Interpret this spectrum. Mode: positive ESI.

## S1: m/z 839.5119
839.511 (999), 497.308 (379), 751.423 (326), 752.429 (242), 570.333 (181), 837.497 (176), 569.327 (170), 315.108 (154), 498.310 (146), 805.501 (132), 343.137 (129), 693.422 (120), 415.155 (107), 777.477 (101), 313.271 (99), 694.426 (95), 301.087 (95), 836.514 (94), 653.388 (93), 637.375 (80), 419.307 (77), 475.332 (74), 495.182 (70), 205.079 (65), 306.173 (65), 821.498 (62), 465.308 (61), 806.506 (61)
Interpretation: Neutral losses: H2O to 821.498. No formula scored well. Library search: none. RT 8.7 min.

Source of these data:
Sample origin: Cyanobacteria
Acquired on: maXis
Study: Cyanobacteria Plate 32 33 34
Tags: cyanobacterial extracts
